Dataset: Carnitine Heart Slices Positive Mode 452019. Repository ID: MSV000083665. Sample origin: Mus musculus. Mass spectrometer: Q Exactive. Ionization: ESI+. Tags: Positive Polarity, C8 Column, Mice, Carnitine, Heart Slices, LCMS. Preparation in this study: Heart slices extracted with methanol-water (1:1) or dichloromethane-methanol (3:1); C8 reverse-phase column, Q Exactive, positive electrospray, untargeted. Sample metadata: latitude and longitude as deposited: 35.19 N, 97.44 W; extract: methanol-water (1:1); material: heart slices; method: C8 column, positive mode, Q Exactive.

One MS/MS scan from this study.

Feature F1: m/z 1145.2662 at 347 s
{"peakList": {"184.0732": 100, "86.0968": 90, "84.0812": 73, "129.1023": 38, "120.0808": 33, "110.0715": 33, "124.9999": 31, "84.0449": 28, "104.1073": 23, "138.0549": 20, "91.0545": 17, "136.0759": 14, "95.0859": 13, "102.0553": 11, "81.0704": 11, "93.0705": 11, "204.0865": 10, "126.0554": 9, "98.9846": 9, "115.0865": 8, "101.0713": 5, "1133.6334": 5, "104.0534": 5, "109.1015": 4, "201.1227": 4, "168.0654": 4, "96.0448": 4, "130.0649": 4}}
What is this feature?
By mass alone: 120.0808 C8H10N+, 115.0865 C5H11N2O+, 104.1073 C5H14NO+, 102.0553 C4H8NO2+, 95.0859 C7H11+, 93.0705 C7H9+, 91.0545 C7H7+, 86.0968 C5H12N+, 84.0812 C5H10N+, 84.0449 C4H6NO+, 81.0704 C6H9+. Commonly read as 120.0808 (phenylalanine immonium), 104.1073 (choline), 91.0545 (benzyl or tropylium), though other structures fit.
